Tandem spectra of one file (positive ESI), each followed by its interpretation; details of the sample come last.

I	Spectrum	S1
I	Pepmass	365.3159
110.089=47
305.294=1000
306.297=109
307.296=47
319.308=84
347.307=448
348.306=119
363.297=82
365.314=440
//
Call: Tentative composition C22H41N2O2+. A better scan would help confirm this. Confidence 0.85. RT = 385 s.
Peaks:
- 365.314 = precursor
- 347.307 = C22H39N2O+ (H2O lost)
- 305.294 = C20H37N2+ (C2H4O2 lost)

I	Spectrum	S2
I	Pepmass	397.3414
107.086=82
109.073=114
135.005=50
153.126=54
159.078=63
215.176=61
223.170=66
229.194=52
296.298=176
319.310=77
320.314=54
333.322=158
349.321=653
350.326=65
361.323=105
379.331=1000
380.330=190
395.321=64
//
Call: Tentatively the lipid FA 18:1 amide of ornithine (C23H44N2O3, [M+H]+). A better scan would help confirm this. Confidence 0.59. RT = 386 s.
Peaks:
- 379.331 = C23H43N2O2+ (H2O lost)
- 349.321 = C22H41N2O+ (CH4O2 lost)
- 319.310 = C21H39N2+ (C2H6O3 lost)
- 223.170 = C14H23O2+
- 215.176 = C11H23N2O2+
- 107.086 = C8H11+

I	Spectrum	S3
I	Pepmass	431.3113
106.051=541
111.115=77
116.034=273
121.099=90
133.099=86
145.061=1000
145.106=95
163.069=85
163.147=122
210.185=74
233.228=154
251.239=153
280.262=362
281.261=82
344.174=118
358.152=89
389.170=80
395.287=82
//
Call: Tentative composition C22H43N2O6+. A better scan would help confirm this. Confidence 0.77. RT = 391 s.
Peaks:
- 280.262 = C18H34NO+
- 210.185 = C13H24NO+
- 145.061 = C5H9N2O3+
- 116.034 = C4H6NO3+

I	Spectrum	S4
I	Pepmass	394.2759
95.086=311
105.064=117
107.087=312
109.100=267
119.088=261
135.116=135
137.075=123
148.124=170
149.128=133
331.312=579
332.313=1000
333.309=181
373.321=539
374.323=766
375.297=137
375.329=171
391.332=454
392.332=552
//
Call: Tentative composition C23H40NO2S+. Much of the strong signal is not assigned to this ion. RT = 393 s

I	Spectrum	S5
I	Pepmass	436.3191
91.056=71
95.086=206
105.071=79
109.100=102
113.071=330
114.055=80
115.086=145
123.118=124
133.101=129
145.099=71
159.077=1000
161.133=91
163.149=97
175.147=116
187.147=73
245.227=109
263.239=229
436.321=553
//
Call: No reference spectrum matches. Formula: undetermined. Low-mass fragments fit 163.149 C12H19+, 161.133 C12H17+, 133.101 C10H13+, 115.086 C5H11N2O+, 114.055 C5H8NO2+, 113.071 C5H9N2O+, 95.086 C7H11+. RT = 394 s

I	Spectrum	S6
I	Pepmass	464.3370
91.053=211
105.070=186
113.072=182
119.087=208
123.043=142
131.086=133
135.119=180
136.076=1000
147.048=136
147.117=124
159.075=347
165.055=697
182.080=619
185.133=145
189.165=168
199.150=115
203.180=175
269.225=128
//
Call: Ion C27H46NO5+, likely [M+H]+ of C27H45NO5; structure open. Confidence 0.71. RT = 396 s.
Peaks:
- 269.225 = C20H29+
- 203.180 = C15H23+
- 189.165 = C14H21+
- 185.133 = C14H17+
- 182.080 = C9H12NO3+
- 165.055 = C9H9O3+
- 147.117 = C11H15+
- 136.076 = C8H10NO+
- 131.086 = C10H11+
- 123.043 = C7H7O2+
- 105.070 = C8H9+
Ranked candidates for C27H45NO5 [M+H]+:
- 0.12 CCCCCCCC(O)CCCCCCCCCC(=O)NC(Cc1ccc(O)cc1)C(=O)O (in silico)
- 0.04 CCCCCCCCCCCCCCCC(O)CC(=O)NC(Cc1ccc(O)cc1)C(=O)O (in silico)
- 0.03 O=C(CCCCCCCCCCCCCCCCCO)NC(Cc1ccc(O)cc1)C(=O)O (in silico)
- 0.81 other

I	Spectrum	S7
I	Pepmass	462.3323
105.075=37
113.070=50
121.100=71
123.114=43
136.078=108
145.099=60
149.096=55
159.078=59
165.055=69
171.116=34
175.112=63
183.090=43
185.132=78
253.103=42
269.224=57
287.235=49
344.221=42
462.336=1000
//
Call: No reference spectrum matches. Formula: undetermined. Low-mass fragments fit 149.096 C10H13O+. RT = 403 s

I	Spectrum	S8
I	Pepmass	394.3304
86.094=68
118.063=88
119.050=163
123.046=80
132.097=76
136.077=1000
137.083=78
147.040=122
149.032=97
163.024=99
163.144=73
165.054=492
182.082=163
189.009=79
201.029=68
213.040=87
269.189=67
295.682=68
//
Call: Tentative composition C24H44NO3+. Confidence 0.58. RT = 411 s.
Peaks:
- 136.077 = C8H10NO+
- 119.050 = C8H7O+

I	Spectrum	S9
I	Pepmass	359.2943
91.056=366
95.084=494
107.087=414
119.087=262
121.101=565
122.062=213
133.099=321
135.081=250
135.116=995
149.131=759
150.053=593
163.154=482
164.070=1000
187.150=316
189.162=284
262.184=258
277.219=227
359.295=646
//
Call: Tentative composition C24H39O2+. Much of the strong signal is not assigned to this ion. RT = 414 s

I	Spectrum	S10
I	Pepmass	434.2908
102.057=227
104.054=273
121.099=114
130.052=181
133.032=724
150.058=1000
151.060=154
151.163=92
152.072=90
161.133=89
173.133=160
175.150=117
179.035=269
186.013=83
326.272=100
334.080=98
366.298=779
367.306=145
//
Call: Tentative composition C22H44NO5S+. A better scan would help confirm this. RT = 415 s

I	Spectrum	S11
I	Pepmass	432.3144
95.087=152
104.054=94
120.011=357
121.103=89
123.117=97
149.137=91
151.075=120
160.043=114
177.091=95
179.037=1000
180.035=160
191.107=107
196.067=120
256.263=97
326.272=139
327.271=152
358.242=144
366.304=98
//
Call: Composition C23H46NO4S+; not identified further. A better scan would help confirm this. RT = 416 s

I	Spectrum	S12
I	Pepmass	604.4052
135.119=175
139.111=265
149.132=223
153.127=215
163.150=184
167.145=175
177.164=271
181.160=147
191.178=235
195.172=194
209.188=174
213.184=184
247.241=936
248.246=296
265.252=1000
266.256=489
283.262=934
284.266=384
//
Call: Tentatively CCCCCCCCCc1ccc(OCCOCCOCCOCCOCCOCCOCCOCC(=O)O)cc1 (C31H54O10, [M+NH4]+). A better scan would help confirm this. Confidence 0.54. RT = 423 s.
Peaks:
- 283.262 = C18H35O2+
- 265.252 = C18H33O+
- 247.241 = C18H31+
- 213.184 = C13H25O2+
- 177.164 = C13H21+
- 153.127 = C10H17O+
- 149.132 = C11H17+
- 139.111 = C9H15O+
Ranked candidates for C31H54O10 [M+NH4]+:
- 0.54 CCCCCCCCCc1ccc(OCCOCCOCCOCCOCCOCCOCCOCC(=O)O)cc1
- 0.05 CCC(C)CCC(CC)c1ccc(OCCOCCOCCOCCOCCOCCOCCOCC(=O)O)cc1
- 0.41 other

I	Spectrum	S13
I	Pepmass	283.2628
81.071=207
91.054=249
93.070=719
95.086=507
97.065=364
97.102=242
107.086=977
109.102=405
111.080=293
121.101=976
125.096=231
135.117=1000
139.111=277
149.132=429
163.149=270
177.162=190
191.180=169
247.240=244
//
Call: Ion C18H35O2+, likely [M+H]+ of C18H34O2; structure open. Confidence 0.87. RT = 424 s.
Peaks:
- 149.132 = C11H17+
- 139.111 = C9H15O+
- 135.117 = C10H15+
- 125.096 = C8H13O+
- 121.101 = C9H13+
- 111.080 = C7H11O+
- 109.102 = C8H13+
- 107.086 = C8H11+
- 97.102 = C7H13+
- 97.065 = C6H9O+
- 95.086 = C7H11+
- 93.070 = C7H9+
- 91.054 = C7H7+
- 81.071 = C6H9+

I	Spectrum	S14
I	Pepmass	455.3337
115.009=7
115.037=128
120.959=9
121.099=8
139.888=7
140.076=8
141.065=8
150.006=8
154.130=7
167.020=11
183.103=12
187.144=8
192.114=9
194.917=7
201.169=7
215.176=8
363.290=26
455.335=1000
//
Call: Tentative composition C24H48NaO6+. Confidence 0.80. RT = 430 s.
Peaks:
- 455.335 = precursor
- 363.290 = C23H39O3+ (CH9NaO3 lost)
- 115.037 = C3H8NaO3+

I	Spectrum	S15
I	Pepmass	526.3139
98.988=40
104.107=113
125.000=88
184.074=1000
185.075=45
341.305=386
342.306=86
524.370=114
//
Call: Tentatively the lipid LPS 18:0 (C24H48NO9P, [M+H]+). Confidence 0.56. RT = 431 s.
Peaks:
- 341.305 = C21H41O3+
- 184.074 = C5H15NO4P+
- 125.000 = C2H6O4P+
- 104.107 = C5H14NO+

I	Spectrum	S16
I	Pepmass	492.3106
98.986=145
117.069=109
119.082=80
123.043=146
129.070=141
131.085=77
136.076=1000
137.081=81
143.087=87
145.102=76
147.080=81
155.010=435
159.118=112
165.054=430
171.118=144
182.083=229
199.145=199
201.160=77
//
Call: Ion C31H42NO4+, likely [M+H]+ of C31H41NO4; structure open. Likely class: Carboxylic acids and derivatives. Confidence 0.86. RT = 434 s.
Peaks:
- 165.054 = C9H9O3+
- 159.118 = C12H15+
- 147.080 = C10H11O+
- 145.102 = C11H13+
- 136.076 = C8H10NO+
- 131.085 = C10H11+
- 129.070 = C10H9+
- 123.043 = C7H7O2+

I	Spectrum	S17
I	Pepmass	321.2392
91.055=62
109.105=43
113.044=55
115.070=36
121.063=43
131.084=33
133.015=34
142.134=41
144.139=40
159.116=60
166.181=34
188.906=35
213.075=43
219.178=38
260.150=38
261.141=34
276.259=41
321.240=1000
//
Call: Tentative composition C18H34NaO3+. This ion alone may not settle the call. RT = 435 s

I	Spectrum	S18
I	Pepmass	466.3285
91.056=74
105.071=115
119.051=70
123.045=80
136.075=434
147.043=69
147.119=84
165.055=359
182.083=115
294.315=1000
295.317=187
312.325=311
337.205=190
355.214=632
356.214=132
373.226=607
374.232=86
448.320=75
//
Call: Likely the lipid LPE O-18:1 (C23H48NO6P, [M+H]+). Confidence 0.77. RT = 436 s.
Peaks:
- 448.320 = C23H47NO5P+ (H2O lost)
- 312.325 = C20H42NO+
- 294.315 = C20H40N+
- 165.055 = C9H9O3+
- 147.043 = C9H7O2+
- 136.075 = C8H10NO+
- 123.045 = C7H7O2+

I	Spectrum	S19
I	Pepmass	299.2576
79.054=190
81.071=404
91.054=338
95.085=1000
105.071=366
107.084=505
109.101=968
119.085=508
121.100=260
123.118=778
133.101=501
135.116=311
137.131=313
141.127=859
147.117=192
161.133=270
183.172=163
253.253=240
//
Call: Tentatively 10-Oxooctadecanoic acid, CCCCCCCCC(=O)CCCCCCCCC(=O)O (C18H34O3, [M+H]+). Confidence 0.62. RT = 436 s.
Peaks:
- 253.253 = C17H33O+ (CH2O2 lost)
- 161.133 = C12H17+
- 147.117 = C11H15+
- 141.127 = C9H17O+
- 135.116 = C10H15+
- 133.101 = C10H13+
- 121.100 = C9H13+
- 119.085 = C9H11+
- 109.101 = C8H13+
- 105.071 = C8H9+
- 95.085 = C7H11+
- 91.054 = C7H7+
- 79.054 = C6H7+
Ranked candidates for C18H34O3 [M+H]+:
- 0.62 10-Oxooctadecanoic acid, CCCCCCCCC(=O)CCCCCCCCC(=O)O
- 0.38 other

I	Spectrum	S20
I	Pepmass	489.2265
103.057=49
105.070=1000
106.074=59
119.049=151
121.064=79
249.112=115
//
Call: Tentative composition C30H33O6+. This ion alone may not settle the call. Confidence 0.83. RT = 452 s.
Peaks:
- 249.112 = C14H17O4+
- 121.064 = C8H9O+
- 119.049 = C8H7O+
- 105.070 = C8H9+

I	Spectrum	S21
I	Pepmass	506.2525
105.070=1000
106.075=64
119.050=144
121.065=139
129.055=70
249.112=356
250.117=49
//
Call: [M+NH4]+ of C30H32O6; a weak lead is Cc1ccc(C2OCC(C3OC(c4ccc(C)cc4)OC4COC(c5ccc(C)cc5)OC43)O2)cc1 or something close to it. Confidence 0.51. RT = 453 s.
Peaks:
- 249.112 = C14H17O4+
- 129.055 = C6H9O3+
- 121.065 = C8H9O+
- 105.070 = C8H9+
Ranked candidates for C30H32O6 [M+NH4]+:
- 0.19 Cc1ccc(C2OCC(C3OC(c4ccc(C)cc4)OC4COC(c5ccc(C)cc5)OC43)O2)cc1
- 0.81 other

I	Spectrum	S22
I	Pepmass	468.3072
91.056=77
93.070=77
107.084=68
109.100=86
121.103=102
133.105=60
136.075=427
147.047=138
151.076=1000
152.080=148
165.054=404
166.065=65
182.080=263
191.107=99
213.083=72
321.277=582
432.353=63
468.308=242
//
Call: Tentative composition C27H43NNaO4+. This ion alone may not settle the call. Confidence 0.88. RT = 458 s.
Peaks:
- 468.308 = precursor
- 191.107 = C12H15O2+
- 182.080 = C9H12NO3+
- 166.065 = C12H8N+
- 151.076 = C9H11O2+
- 136.075 = C8H10NO+
- 93.070 = C7H9+

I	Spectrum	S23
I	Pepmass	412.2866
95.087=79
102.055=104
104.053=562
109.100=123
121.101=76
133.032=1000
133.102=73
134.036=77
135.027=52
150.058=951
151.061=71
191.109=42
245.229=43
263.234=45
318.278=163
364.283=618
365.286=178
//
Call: Tentatively the lipid FA 18:2 amide of methionine (C23H41NO3S, [M+H]+). Confidence 0.60. RT = 458 s.
Peaks:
- 318.278 = C21H36NO+ (C2H6O2S lost)
- 245.229 = C15H33S+
- 150.058 = C5H12NO2S+
- 135.027 = C8H7S+
- 133.102 = C10H13+
- 133.032 = C5H9O2S+
- 121.101 = C9H13+
- 109.100 = C8H13+
- 104.053 = C4H10NS+
- 102.055 = C4H8NO2+

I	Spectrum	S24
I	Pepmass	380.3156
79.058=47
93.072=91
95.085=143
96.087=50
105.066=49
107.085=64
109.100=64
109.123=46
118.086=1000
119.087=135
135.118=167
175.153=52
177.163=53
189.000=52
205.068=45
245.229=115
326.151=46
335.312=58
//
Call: Tentatively the lipid FA 18:2 amide of valine (C23H41NO3, [M+H]+). Confidence 0.64. RT = 464 s.
Peaks:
- 177.163 = C13H21+
- 135.118 = C10H15+
- 118.086 = C5H12NO2+
- 107.085 = C8H11+
- 95.085 = C7H11+

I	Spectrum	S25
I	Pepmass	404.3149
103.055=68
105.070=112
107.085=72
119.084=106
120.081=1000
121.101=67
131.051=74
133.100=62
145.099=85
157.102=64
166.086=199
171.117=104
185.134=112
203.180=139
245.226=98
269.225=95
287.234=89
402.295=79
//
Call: Likely Phe-C16:0, CCCCCCCCCCCCCCCC(=O)NC(Cc1ccccc1)C(=O)O or a close isomer (C25H41NO3, [M+H]+). Confidence 0.76. RT = 467 s.
Peaks:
- 269.225 = C20H29+
- 245.226 = C18H29+
- 203.180 = C15H23+
- 171.117 = C13H15+
- 166.086 = C9H12NO2+
- 121.101 = C9H13+
- 120.081 = C8H10N+
- 107.085 = C8H11+
- 105.070 = C8H9+
- 103.055 = C8H7+
Ranked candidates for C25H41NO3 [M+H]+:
- 0.47 Phe-C16:0, CCCCCCCCCCCCCCCC(=O)NC(Cc1ccccc1)C(=O)O
- 0.53 other

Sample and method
Organism or sample type: Mus musculus
Instrument: impact
Study design: Mouse caecum tissue extracts were profiled by untargeted LC-MS/MS to study metabolites linked to intestinal FXR agonism and colon cancer. Runs include healthy caecum samples, colorectal cancer samples, solvent blanks, wash runs and standard mixes.
Material: caecum tissue
Extract: methanol-water (1:1)
Health: healthy
Method: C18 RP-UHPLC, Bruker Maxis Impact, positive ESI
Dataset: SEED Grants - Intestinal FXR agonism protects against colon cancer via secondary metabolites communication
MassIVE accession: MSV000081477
